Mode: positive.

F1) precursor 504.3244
319.1087  63 (C17H20O4P+) | 375.1723  1000 (C21H28O4P+) |
431.2352  660 (C25H36O4P+ (loss of C4H11N)) | 487.2972  211 (C29H44O4P+ (loss of NH3))
Best ion formula, uncertain: C29H47NO4P+. Eluted at 6.1 min.
Structure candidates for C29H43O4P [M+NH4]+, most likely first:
47% CC(C)(C)c1cc2c(c(C(C)(C)C)c1)OP(=O)(O)Oc1c(cc(C(C)(C)C)cc1C(C)(C)C)C2
53% not listed

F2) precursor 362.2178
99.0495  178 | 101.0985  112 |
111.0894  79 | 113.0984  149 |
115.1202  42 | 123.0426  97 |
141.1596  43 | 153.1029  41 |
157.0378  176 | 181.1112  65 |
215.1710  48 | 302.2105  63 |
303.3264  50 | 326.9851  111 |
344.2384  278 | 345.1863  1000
Ion formula C17H32NO7+; adduct and structure open. A better scan would help confirm this. Eluted at 6.2 min.

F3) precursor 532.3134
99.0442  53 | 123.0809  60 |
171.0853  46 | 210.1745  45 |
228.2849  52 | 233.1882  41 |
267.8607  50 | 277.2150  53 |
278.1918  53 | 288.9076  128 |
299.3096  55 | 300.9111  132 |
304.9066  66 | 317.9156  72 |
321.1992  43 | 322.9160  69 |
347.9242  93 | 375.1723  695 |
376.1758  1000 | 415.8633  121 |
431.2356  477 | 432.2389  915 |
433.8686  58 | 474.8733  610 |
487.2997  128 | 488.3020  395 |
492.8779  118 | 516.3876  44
Low-mass fragments fit 123.0809 C8H11O+, 99.0442 C5H7O2+. Eluted at 6.1 min.

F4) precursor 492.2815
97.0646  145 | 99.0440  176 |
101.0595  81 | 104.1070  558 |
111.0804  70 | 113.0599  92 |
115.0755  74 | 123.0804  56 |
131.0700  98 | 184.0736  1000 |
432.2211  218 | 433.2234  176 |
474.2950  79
Low-mass fragments fit 123.0804 C8H11O+, 115.0755 C6H11O2+, 113.0599 C6H9O2+, 111.0804 C7H11O+, 104.1070 C5H14NO+, 101.0595 C5H9O2+, 99.0440 C5H7O2+, 97.0646 C6H9O+. Eluted at 6.3 min.

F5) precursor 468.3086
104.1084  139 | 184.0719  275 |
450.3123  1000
Ion formula C22H47NO7P+; adduct and structure open. A better scan would help confirm this. Some main peaks are unassigned, so the spectrum may be mixed. Eluted at 6.3 min.

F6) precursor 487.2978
319.1097  192 (C17H20O4P+) | 375.1724  1000 (C21H28O4P+) |
431.2354  145 (C25H36O4P+ (loss of C4H8))
[M+H]+ of C29H43O4P; best candidate, uncertain: CC(C)(C)c1cc2c(c(C(C)(C)C)c1)OP(=O)(O)Oc1c(cc(C(C)(C)C)cc1C(C)(C)C)C2. Likely class: Organic phosphoric acids and derivatives. Eluted at 6.2 min.
Structure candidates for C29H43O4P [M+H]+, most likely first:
53% CC(C)(C)c1cc2c(c(C(C)(C)C)c1)OP(=O)(O)Oc1c(cc(C(C)(C)C)cc1C(C)(C)C)C2
4% CC(C)(C)c1ccc2c(C(C)(C)C)c1Cc1c(C(C)(C)C)ccc(c1C(C)(C)C)OP(=O)(O)O2
4% COP1(=O)Oc2c(cc(C(C)(C)C)cc2C(C)(C)C)-c2cc(C(C)(C)C)cc(C(C)(C)C)c2O1
4% CC(C)(C)c1cc2c(c(C(C)(C)C)c1)Cc1c(cc(C(C)(C)C)cc1C(C)(C)C)OP(=O)(O)O2
35% not listed

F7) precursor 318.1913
95.0854  79 (C7H11+) | 97.0646  448 (C6H9O+) |
99.0439  1000 (C5H7O2+) | 101.0596  162 (C5H9O2+) |
109.0653  74 (C7H9O+) | 109.1013  59 (C8H13+) |
111.0806  58 (C7H11O+) | 113.0597  140 (C6H9O2+) |
115.0754  379 (C6H11O2+) | 123.0806  115 (C8H11O+) |
127.0749  40 (C7H11O2+) | 137.0972  45 (C9H13O+) |
141.0909  67 (C8H13O2+) | 145.0504  48 (C6H9O4+) |
157.0860  418 (C8H13O3+) | 169.0866  50 (C9H13O3+)
Ion C15H28NO6+, likely [M+NH4]+ of C15H24O6; structure open. Eluted at 6.2 min.
Structure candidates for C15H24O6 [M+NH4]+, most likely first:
11% CC=COC1C(C2COC(C)(C)O2)OC2OC(C)(C)OC21
89% not listed

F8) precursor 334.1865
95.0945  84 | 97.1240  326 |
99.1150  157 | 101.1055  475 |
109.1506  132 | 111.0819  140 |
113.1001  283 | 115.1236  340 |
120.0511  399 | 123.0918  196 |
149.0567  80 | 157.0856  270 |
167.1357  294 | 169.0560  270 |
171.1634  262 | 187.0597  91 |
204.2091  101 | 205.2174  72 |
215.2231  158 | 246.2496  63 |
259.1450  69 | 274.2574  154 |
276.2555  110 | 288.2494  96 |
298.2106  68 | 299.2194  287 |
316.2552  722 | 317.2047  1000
Ion formula C15H28NO7+; adduct and structure open. A better scan would help confirm this. Some main peaks are unassigned, so the spectrum may be mixed. Eluted at 6.1 min.

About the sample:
Sample origin: Homo sapiens
MS platform: LTQ Velos ETD
Method: LC-MS/MS lipidomics positive mode
Clinical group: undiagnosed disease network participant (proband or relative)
Material: blood plasma
Dataset: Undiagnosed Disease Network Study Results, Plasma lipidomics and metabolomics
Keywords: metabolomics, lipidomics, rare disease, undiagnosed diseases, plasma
